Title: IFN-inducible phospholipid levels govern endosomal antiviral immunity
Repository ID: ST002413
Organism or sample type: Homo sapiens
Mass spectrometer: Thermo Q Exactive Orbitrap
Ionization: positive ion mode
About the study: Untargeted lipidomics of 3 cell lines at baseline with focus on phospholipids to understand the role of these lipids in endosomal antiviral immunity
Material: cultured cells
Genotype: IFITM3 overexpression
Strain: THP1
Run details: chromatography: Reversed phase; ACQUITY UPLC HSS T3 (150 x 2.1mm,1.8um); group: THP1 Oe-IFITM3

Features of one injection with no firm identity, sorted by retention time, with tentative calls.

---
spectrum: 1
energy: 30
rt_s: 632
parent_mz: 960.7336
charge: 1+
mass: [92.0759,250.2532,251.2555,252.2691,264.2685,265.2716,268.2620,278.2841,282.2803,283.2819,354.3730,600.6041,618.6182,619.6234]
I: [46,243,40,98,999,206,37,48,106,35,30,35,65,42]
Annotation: Composition C53H102NO13+; not identified further.

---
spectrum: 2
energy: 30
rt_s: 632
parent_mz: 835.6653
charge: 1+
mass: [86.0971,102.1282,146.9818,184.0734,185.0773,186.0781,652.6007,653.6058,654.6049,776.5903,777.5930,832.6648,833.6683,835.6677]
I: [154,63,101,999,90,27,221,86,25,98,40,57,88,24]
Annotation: Tentative composition C47H93N2NaO6P+. Confidence 0.69.
Fragment ions: 86.0971 = C5H12N+ | 102.1282 = C6H16N+ | 146.9818 = C2H5NaO4P+ | 835.6677 = precursor

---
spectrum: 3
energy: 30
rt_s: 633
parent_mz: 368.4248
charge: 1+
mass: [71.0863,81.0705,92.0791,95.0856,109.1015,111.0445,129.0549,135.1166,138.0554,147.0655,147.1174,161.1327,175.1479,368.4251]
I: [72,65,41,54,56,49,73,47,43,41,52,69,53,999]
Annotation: Tentative composition C25H54N+.

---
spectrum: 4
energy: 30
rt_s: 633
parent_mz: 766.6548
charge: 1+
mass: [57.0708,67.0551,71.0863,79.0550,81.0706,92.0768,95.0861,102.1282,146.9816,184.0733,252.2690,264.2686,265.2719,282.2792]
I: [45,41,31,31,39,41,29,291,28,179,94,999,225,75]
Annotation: Tentative composition C46H88NO7+.

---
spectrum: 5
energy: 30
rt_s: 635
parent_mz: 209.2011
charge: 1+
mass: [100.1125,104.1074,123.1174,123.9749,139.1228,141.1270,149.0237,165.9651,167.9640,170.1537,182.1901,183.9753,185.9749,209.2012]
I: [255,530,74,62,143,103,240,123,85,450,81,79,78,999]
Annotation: Tentative composition C13H25N2+. This spectrum alone may not be enough to confirm it. Much of the strong signal is not assigned to this ion.

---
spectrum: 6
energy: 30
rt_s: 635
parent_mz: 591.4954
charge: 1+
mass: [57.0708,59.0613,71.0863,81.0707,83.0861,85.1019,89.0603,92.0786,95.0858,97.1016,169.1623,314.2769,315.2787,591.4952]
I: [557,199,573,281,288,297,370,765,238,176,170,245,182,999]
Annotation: Composition C35H68NaO5+; not identified further. Another ion of the same compound would help confirm this. Confidence 0.98.
Fragment ions: 57.0708 = C4H9+ | 71.0863 = C5H11+ | 81.0707 = C6H9+ | 83.0861 = C6H11+ | 85.1019 = C6H13+ | 95.0858 = C7H11+ | 97.1016 = C7H13+ | 591.4952 = precursor

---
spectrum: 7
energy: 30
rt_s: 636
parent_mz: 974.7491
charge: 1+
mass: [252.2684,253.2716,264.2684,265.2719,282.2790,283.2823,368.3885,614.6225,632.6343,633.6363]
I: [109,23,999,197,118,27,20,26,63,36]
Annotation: Tentative composition C54H104NO13+. Another ion of the same compound would help confirm this.

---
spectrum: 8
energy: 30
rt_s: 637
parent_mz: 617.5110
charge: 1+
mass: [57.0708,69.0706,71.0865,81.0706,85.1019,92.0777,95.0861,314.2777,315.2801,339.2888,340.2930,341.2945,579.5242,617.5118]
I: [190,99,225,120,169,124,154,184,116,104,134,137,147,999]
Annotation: Tentative composition C37H70NaO5+.
Fragment ions: 57.0708 = C4H9+ | 69.0706 = C5H9+ | 71.0865 = C5H11+ | 81.0706 = C6H9+ | 85.1019 = C6H13+ | 95.0861 = C7H11+ | 339.2888 = C19H40NaO3+ | 617.5118 = precursor

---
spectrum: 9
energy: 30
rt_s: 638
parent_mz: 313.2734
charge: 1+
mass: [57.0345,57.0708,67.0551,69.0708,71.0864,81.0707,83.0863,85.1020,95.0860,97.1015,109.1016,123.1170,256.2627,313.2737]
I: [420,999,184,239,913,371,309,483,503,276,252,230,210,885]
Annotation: Likely the lipid MG 16:0 (C19H38O4, [M+H-H2O]+). Confidence 0.83.
Fragment ions: 57.0345 = C3H5O+ | 57.0708 = C4H9+ | 67.0551 = C5H7+ | 69.0708 = C5H9+ | 71.0864 = C5H11+ | 81.0707 = C6H9+ | 83.0863 = C6H11+ | 85.1020 = C6H13+ | 95.0860 = C7H11+ | 97.1015 = C7H13+ | 109.1016 = C8H13+ | 123.1170 = C9H15+ (C10H22O3 lost) | 313.2737 = precursor

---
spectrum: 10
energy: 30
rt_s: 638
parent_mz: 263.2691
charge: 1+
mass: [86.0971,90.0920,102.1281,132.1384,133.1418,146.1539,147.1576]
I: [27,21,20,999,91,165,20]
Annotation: Tentative composition C14H35N2O2+. Class: Organonitrogen compounds. Another ion of the same compound would help confirm this. Confidence 0.90.
Fragment ions: 132.1384 = C7H18NO+ (C7H17NO lost) | 146.1539 = C8H20NO+ (C6H15NO lost)

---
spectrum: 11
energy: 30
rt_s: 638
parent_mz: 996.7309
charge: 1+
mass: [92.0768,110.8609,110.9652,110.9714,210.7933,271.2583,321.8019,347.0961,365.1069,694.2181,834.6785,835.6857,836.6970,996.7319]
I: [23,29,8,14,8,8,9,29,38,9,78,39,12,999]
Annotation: Tentative composition C54H103NNaO13+.

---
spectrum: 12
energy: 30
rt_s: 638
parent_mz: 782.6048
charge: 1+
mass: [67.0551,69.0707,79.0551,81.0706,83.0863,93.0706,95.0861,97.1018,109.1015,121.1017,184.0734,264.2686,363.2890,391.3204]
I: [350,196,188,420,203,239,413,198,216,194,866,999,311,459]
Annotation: Composition C45H85NO7P+; not identified further. Class: Glycerophospholipids. Confidence 0.97.
Fragment ions: 67.0551 = C5H7+ | 69.0707 = C5H9+ | 79.0551 = C6H7+ | 81.0706 = C6H9+ | 83.0863 = C6H11+ | 93.0706 = C7H9+ | 95.0861 = C7H11+ | 97.1018 = C7H13+ | 109.1015 = C8H13+ | 121.1017 = C9H13+ | 184.0734 = C5H15NO4P+

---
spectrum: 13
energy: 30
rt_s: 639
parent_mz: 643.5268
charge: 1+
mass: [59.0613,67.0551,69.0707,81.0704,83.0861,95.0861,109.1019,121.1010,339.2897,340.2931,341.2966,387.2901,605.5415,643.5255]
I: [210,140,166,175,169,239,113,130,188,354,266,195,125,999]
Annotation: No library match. Formula: undetermined. Small ions: 109.1019 C8H13+, 95.0861 C7H11+, 83.0861 C6H11+, 81.0704 C6H9+, 67.0551 C5H7+.

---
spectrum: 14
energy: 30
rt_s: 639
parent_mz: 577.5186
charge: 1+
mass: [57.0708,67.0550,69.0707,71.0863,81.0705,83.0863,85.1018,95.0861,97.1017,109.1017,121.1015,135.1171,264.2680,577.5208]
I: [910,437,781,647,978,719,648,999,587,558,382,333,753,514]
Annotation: Tentative composition C37H69O4+. Class: Glycerolipids. Confidence 0.88.
Fragment ions: 57.0708 = C4H9+ | 67.0550 = C5H7+ | 69.0707 = C5H9+ | 71.0863 = C5H11+ | 81.0705 = C6H9+ | 83.0863 = C6H11+ | 85.1018 = C6H13+ | 95.0861 = C7H11+ | 97.1017 = C7H13+ | 109.1017 = C8H13+ | 121.1015 = C9H13+ | 135.1171 = C10H15+ | 577.5208 = precursor

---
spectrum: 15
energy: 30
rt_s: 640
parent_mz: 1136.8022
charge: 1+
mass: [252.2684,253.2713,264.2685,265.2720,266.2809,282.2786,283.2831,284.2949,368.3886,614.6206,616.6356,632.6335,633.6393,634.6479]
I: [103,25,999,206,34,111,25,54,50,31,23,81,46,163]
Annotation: Tentative composition C60H114NO18+. Another ion of the same compound would help confirm this.

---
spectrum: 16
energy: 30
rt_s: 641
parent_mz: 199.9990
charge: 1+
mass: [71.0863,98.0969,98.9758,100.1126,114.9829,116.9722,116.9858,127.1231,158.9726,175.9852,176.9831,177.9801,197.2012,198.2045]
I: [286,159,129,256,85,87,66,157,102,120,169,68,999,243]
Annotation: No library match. Formula: undetermined.

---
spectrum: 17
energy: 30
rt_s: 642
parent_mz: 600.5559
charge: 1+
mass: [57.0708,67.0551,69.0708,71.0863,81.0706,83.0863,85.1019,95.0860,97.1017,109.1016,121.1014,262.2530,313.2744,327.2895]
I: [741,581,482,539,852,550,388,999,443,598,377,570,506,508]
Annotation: Tentative composition C36H74NO5+.
Fragment ions: 57.0708 = C4H9+ | 67.0551 = C5H7+ | 69.0708 = C5H9+ | 71.0863 = C5H11+ | 81.0706 = C6H9+ | 83.0863 = C6H11+ | 85.1019 = C6H13+ | 95.0860 = C7H11+ | 97.1017 = C7H13+ | 109.1016 = C8H13+ | 121.1014 = C9H13+ | 313.2744 = C19H37O3+

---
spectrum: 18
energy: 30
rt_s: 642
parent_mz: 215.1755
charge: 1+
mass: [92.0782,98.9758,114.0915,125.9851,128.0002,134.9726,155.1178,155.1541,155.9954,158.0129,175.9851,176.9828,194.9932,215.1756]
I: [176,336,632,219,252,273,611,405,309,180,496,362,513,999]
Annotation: Tentative composition C11H23N2O2+. This spectrum alone may not be enough to confirm it. Much of the strong signal is not assigned to this ion.

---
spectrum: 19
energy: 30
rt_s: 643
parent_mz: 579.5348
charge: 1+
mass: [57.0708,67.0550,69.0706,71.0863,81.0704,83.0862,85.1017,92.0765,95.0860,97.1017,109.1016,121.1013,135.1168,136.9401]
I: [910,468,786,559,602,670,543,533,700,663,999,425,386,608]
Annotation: Ion C37H71O4+, likely [M+H-H2O]+ of C37H72O5; structure open. This scan alone may not settle the call. Confidence 0.79.
Fragment ions: 57.0708 = C4H9+ | 67.0550 = C5H7+ | 69.0706 = C5H9+ | 71.0863 = C5H11+ | 81.0704 = C6H9+ | 83.0862 = C6H11+ | 85.1017 = C6H13+ | 95.0860 = C7H11+ | 97.1017 = C7H13+ | 109.1016 = C8H13+ | 121.1013 = C9H13+ | 135.1168 = C10H15+

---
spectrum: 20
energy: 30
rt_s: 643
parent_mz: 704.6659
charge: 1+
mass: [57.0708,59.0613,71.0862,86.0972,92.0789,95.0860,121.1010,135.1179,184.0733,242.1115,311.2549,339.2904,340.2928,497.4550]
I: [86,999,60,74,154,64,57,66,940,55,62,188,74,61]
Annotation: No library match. Formula: undetermined. Small ions: 135.1179 C10H15+, 95.0860 C7H11+, 86.0972 C5H12N+, 71.0862 C5H11+.

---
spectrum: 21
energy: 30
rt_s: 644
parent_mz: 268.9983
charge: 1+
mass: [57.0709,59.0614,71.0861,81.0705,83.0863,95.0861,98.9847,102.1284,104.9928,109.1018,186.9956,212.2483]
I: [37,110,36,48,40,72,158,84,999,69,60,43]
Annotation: Reads as salt cluster ion (C6H9O6Na4+). Confidence 0.97.

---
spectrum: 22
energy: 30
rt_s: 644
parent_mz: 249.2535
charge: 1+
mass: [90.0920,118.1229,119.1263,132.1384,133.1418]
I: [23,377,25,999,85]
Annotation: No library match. Formula: undetermined. Small ions: 132.1384 C7H18NO+, 118.1229 C6H16NO+.

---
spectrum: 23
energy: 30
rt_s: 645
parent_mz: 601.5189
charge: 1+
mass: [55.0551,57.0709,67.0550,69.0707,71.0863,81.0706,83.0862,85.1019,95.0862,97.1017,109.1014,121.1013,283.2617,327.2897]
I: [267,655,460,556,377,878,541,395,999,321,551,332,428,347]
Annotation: Ion C39H69O4+, likely [M+H-H2O]+ of C39H70O5; structure open. Class: Glycerolipids. Confidence 0.85.
Fragment ions: 55.0551 = C4H7+ | 57.0709 = C4H9+ | 67.0550 = C5H7+ | 69.0707 = C5H9+ | 71.0863 = C5H11+ | 81.0706 = C6H9+ | 83.0862 = C6H11+ | 85.1019 = C6H13+ | 95.0862 = C7H11+ | 97.1017 = C7H13+ | 109.1014 = C8H13+ | 121.1013 = C9H13+ | 327.2897 = C20H39O3+

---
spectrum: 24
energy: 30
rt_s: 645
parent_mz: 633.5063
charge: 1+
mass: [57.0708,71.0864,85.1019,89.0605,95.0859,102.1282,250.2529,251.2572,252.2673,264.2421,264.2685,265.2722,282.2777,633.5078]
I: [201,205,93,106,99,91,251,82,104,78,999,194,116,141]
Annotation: Composition C37H70NaO6+; not identified further. Another ion of the same compound would help confirm this. Much of the strong signal is not assigned to this ion.

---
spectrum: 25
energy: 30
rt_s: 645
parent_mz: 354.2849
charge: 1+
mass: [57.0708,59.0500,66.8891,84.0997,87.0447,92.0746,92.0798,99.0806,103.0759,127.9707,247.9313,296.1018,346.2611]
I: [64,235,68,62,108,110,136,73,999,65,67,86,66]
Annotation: Ion C17H40NO6+, likely [M+NH4]+ of C17H36O6; structure open. This scan alone may not settle the call. Confidence 0.88.
Fragment ions: 57.0708 = C4H9+ | 59.0500 = C3H7O+ | 87.0447 = C4H7O2+ | 99.0806 = C6H11O+ | 103.0759 = C5H11O2+
Ranked candidates for C17H36O6 [M+NH4]+: CCCCOCCOCCOCOCCOCCOCCCC: 0.38 | other: 0.62

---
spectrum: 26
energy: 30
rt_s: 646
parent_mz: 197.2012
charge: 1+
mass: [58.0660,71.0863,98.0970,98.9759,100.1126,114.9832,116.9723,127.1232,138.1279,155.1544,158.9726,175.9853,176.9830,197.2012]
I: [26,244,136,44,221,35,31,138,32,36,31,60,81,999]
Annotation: Ion C12H25N2+, likely [M+H]+ of C12H24N2; structure open. Confidence 0.80.
Fragment ions: 58.0660 = C3H8N+ (C9H17N lost) | 71.0863 = C5H11+ (C7H14N2 lost) | 98.0970 = C6H12N+ (C6H13N lost) | 100.1126 = C6H14N+ (C6H11N lost) | 127.1232 = C7H15N2+ (C5H10 lost) | 138.1279 = C9H16N+ (C3H9N lost) | 155.1544 = C9H19N2+ (C3H6 lost) | 197.2012 = precursor

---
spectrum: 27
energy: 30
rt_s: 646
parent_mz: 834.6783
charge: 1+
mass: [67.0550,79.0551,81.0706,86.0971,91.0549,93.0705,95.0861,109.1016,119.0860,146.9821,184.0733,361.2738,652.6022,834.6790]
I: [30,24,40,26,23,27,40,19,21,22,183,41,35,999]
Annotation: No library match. Formula: undetermined. Small ions: 119.0860 C9H11+, 109.1016 C8H13+, 95.0861 C7H11+, 93.0705 C7H9+, 91.0549 C7H7+, 86.0971 C5H12N+, 81.0706 C6H9+, 79.0551 C6H7+, 67.0550 C5H7+.

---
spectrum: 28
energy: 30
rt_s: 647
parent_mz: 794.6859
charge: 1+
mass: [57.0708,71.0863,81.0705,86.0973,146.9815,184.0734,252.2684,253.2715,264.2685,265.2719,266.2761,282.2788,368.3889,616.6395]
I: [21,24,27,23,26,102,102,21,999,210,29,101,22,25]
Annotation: Composition C48H92NO7+; not identified further.

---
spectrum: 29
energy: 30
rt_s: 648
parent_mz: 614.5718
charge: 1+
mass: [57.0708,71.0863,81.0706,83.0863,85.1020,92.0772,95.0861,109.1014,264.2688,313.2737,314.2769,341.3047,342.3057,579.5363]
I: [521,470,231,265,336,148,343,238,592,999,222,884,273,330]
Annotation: Composition C37H76NO5+; not identified further. Class: Glycerolipids. Confidence 0.99.
Fragment ions: 57.0708 = C4H9+ | 71.0863 = C5H11+ | 81.0706 = C6H9+ | 83.0863 = C6H11+ | 85.1020 = C6H13+ | 95.0861 = C7H11+ | 109.1014 = C8H13+ | 264.2688 = C18H34N+ | 579.5363 = C37H71O4+ (H2O + NH3 lost)
